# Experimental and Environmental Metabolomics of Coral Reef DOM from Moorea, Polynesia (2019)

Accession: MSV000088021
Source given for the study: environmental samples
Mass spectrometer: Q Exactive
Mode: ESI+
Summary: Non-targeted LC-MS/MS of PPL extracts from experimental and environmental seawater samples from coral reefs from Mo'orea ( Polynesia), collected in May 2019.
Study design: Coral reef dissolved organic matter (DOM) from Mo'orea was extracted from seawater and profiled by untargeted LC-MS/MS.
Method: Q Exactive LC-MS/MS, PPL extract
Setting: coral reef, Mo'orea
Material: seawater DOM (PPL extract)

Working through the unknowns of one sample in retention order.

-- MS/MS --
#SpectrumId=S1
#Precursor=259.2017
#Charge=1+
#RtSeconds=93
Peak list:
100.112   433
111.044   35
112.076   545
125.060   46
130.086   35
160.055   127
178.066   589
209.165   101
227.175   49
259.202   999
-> Likely formula C13H26N2O3 ([M+H]+, ion C13H27N2O3+). Likely class: Fatty Acyls. This scan alone may not settle the call.
Structure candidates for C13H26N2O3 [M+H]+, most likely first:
- methyl 6-(6-aminohexylamino)-6-oxohexanoate, COC(=O)CCCCC(=O)NCCCCCCN: 0.41
- 7-(6-aminohexylamino)-7-oxoheptanoic acid, NCCCCCCNC(=O)CCCCCC(=O)O: 0.16
- something else: 0.43
Peak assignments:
- 100.112: C6H14N+
- 111.044: C6H7O2+
- 112.076: C6H10NO+
- 125.060: C7H9O2+
- 130.086: C6H12NO2+
- 209.165: C12H21N2O+
- 227.175: C12H23N2O2+
- 259.202: C13H27N2O3+ precursor

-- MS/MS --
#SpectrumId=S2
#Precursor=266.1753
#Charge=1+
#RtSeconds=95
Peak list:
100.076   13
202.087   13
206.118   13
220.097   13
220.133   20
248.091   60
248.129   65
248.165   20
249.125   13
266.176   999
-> Best ion formula, uncertain: C15H24NO3+.

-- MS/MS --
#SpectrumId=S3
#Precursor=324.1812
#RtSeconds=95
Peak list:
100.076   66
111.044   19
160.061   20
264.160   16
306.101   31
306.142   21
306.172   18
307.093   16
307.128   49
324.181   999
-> Likely formula C17H25NO5 ([M+H]+, ion C17H26NO5+).
Peak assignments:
- 100.076: C5H10NO+
- 111.044: C6H7O2+
- 160.061: C6H10NO4+
- 264.160: C15H22NO3+
- 324.181: C17H26NO5+ precursor
